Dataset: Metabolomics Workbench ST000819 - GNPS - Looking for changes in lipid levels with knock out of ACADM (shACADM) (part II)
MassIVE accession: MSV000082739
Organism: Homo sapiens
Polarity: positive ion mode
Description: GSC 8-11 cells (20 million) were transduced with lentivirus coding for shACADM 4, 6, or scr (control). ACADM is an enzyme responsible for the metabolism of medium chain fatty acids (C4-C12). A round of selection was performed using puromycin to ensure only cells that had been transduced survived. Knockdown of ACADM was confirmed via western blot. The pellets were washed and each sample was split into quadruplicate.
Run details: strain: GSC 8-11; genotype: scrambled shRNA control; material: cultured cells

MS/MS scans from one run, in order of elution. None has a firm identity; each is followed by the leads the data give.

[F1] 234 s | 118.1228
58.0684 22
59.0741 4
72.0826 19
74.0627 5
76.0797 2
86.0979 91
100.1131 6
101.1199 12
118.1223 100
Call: Ion formula probably C6H16NO+. This ion alone may not settle the call.

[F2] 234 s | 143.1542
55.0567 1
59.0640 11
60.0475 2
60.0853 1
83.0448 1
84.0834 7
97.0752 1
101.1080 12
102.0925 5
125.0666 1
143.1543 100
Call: Ion formula probably C8H19N2+. This spectrum alone may not be enough to confirm it.

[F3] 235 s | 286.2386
57.0731 4
59.0632 8
88.1128 7 C5H14N+
93.0705 3
107.0886 4
121.0996 4
141.1269 5 C9H17O+
191.1822 4
205.1915 6
215.1787 8 C16H23+ (H9NO3 lost)
223.2063 7 C15H27O+ (CH5NO2 lost)
233.1899 12 C16H25O+ (2 H2O + NH3 lost)
251.1593 3
251.2000 56 C16H27O2+ (H2O + NH3 lost)
269.1435 4
269.2103 100 C16H29O3+ (NH3 lost)
269.2444 8
286.2395 42 precursor
Call: Ion formula probably C16H32NO3+. Confidence 0.80.

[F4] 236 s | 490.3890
83.0863 3 C6H11+
100.1125 45 C6H14N+
149.0248 2
165.0900 2 C10H13O2+
207.1017 5 C12H15O3+
391.2866 1
455.3307 3
473.3980 11
490.3859 100 precursor
Call: Ion formula probably C30H52NO4+. Confidence 0.53.

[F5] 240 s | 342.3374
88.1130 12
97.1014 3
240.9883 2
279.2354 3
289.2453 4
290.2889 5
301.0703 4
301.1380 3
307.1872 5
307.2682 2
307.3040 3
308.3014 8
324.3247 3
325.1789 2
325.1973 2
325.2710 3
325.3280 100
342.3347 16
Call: The ion is C21H44NO2+. This scan alone may not settle the call. Some main peaks are unassigned, so the spectrum may be mixed.

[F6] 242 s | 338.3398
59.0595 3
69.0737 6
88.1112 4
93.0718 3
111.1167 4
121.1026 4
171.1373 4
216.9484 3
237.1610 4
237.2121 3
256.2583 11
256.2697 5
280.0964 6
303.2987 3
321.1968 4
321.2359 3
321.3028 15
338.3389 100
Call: Ion formula probably C22H44NO+.

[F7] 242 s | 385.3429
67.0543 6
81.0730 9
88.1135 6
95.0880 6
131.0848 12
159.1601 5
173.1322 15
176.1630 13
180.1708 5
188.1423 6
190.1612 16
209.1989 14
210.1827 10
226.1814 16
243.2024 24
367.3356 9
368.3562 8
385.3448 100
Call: Ion formula probably C22H45N2O3+. This scan alone may not settle the call.

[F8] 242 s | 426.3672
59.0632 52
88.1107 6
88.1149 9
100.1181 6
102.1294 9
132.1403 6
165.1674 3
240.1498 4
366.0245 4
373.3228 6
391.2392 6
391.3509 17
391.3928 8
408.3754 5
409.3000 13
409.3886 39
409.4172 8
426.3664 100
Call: Ion formula probably C24H48N3O3+. This ion alone may not settle the call.

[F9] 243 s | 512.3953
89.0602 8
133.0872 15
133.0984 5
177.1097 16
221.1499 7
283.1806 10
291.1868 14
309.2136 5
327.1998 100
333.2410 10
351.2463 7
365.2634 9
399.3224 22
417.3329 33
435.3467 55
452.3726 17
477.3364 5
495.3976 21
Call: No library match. No formula scored well. Neutral losses: C2H4O2 to 452.3726. Small ions: 89.0602 C4H9O2+.

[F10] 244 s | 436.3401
81.0202 6
149.0233 22 C8H5O3+
164.1053 5
167.0323 4
178.1213 5 C11H16NO+
192.1350 5
206.1515 10
220.1683 6 C14H22NO+
234.1805 7
248.1967 7
249.2062 64 C13H29O4+
250.2143 6 C16H28NO+
278.2095 66 C17H28NO2+
279.1592 5 C16H23O4+
294.2027 24
390.3343 16 C25H44NO2+ (CH2O2 lost)
391.2841 25 C24H39O4+ (C2H7N lost)
436.3417 100 precursor
Call: The ion is C26H46NO4+. Class: Benzene and substituted derivatives. This scan alone may not settle the call. Confidence 0.94.

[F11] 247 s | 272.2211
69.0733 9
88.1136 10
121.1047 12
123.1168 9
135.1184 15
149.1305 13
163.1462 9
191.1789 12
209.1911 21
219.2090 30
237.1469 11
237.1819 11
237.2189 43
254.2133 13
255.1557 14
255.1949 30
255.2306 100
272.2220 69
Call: Ion formula probably C15H30NO3+. This ion alone may not settle the call. Some main peaks are unassigned, so the spectrum may be mixed.

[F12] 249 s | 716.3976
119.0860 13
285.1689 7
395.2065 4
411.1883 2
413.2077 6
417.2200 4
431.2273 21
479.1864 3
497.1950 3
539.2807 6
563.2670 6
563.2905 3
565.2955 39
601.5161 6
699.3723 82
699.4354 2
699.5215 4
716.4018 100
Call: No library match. No formula scored well. Neutral losses: NH3 to 699.3723. Small ions: 119.0860 C9H11+.

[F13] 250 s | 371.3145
59.0629 36
71.0899 4
83.0491 3 C5H7O+
88.1115 5
101.0598 12 C5H9O2+
111.0442 19 C6H7O2+
129.0535 65 C6H9O3+
147.0636 18
204.9753 2
241.1780 14 C14H25O3+
259.1876 17
310.9543 4
311.2129 3
354.1894 4
354.2962 3
354.3419 6
354.3720 6
371.3130 100 precursor
Call: Tentatively Di(2-ethylhexyl) adipate, CCCCC(CC)COC(=O)CCCCC(=O)OCC(CC)CCCC (C22H42O4, [M+H]+). Class: Fatty Acyls. This scan alone may not settle the call. Confidence 0.60.
Structure candidates for C22H42O4 [M+H]+, most likely first: Di(2-ethylhexyl) adipate, CCCCC(CC)COC(=O)CCCCC(=O)OCC(CC)CCCC 0.60 | Dioctyl adipate, CCCCCCCCOC(=O)CCCCC(=O)OCCCCCCCC 0.08 | something else 0.32

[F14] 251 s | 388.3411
71.0873 2
101.0614 7
111.0439 13 C6H7O2+
129.0542 47 C6H9O3+
133.0854 3
147.0649 14 C6H11O4+
241.1776 15
259.1894 18 C14H27O4+
371.2291 16
371.3149 100 C22H43O4+ (NH3 lost)
Call: [M+NH4]+ of C22H42O4, probably Di(2-ethylhexyl) adipate, CCCCC(CC)COC(=O)CCCCC(=O)OCC(CC)CCCC. Confidence 0.84.
Structure candidates for C22H42O4 [M+NH4]+, most likely first: Di(2-ethylhexyl) adipate, CCCCC(CC)COC(=O)CCCCC(=O)OCC(CC)CCCC 0.84 | Dioctyl adipate, CCCCCCCCOC(=O)CCCCC(=O)OCCCCCCCC 0.07 | something else 0.09

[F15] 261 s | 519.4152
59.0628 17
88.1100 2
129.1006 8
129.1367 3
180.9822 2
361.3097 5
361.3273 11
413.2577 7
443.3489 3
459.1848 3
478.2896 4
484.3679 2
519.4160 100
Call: Ion formula probably C31H55N2O4+. This ion alone may not settle the call.

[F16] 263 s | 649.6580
303.3021 4
312.3251 100 C20H42NO+
321.3137 10 C22H41O+
338.3401 99 C22H44NO+
649.6572 66 precursor
Call: Ion formula probably C42H85N2O2+. Confidence 0.62.

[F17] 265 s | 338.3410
57.0739 15
69.0729 20
81.0720 15
83.0875 24
95.0869 17
97.1020 23 C7H13+
109.1021 14 C8H13+
111.1171 14 C8H15+
114.0920 13 C6H12NO+
121.1016 22 C9H13+
123.1172 12 C9H15+
128.1072 12 C7H14NO+
135.1172 30 C10H15+
149.1327 24 C11H17+
163.1478 16 C12H19+
303.3040 69 C22H39+ (H2O + NH3 lost)
321.3143 82 C22H41O+ (NH3 lost)
338.3405 100 precursor
Call: Tentatively the lipid FA 22:1 amide (C22H43NO, [M+H]+). Confidence 0.51.

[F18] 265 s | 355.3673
57.0738 8
69.0729 11
81.0721 8
83.0875 13
95.0872 10
97.1021 13 C7H13+
109.1022 8 C8H13+
111.1173 8 C8H15+
114.0918 7 C6H12NO+
121.1017 12 C9H13+
128.1073 7 C7H14NO+
135.1171 17 C10H15+
149.1324 14 C11H17+
163.1481 10 C12H19+
303.3047 48
321.3152 68
338.3405 100 C22H44NO+ (NH3 lost)
355.3676 11 precursor
Call: Ion formula probably C22H47N2O+. Confidence 0.81.

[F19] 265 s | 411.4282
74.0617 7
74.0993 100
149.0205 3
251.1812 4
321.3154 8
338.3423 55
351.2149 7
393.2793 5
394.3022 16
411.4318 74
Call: Ion formula probably C26H55N2O+.

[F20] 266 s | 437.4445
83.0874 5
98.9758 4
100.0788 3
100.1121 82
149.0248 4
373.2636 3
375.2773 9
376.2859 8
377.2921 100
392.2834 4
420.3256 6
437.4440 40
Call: C28H57N2O+; most likely C28H56N2O as [M+H]+. No structure assigned.

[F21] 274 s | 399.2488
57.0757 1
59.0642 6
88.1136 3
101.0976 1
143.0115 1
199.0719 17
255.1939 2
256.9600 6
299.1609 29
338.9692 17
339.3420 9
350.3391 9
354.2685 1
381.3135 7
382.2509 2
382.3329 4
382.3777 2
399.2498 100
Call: Likely Tri(butoxyethyl)phosphate, CCCCOCCOP(=O)(OCCOCCCC)OCCOCCCC or a close isomer (C18H39O7P, [M+H]+).

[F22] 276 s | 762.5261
184.0725 3
311.2570 94 C19H35O3+
337.2723 100 C21H37O3+
573.4887 5 C37H65O4+
709.4668 2
727.4863 11 C40H72O9P+ (H2O + NH3 lost)
745.4979 49 C40H74O10P+ (NH3 lost)
762.5256 60 precursor
Call: Ion formula probably C40H77NO10P+.

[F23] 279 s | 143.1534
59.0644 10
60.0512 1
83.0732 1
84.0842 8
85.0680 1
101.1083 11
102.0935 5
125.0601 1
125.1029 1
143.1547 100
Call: C8H19N2+; most likely C8H18N2 as [M+H]+. No structure assigned.

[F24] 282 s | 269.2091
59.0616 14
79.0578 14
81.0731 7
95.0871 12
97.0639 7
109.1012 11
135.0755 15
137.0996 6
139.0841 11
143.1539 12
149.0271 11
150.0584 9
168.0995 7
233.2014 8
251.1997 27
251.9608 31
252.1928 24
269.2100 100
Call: Ion formula probably C16H29O3+. This scan alone may not settle the call.

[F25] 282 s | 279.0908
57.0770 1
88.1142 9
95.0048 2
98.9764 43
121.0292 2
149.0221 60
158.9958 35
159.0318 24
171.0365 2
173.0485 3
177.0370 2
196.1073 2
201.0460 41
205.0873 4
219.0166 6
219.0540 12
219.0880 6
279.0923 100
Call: The ion is C18H16OP+. Some main peaks are unassigned, so the spectrum may be mixed.
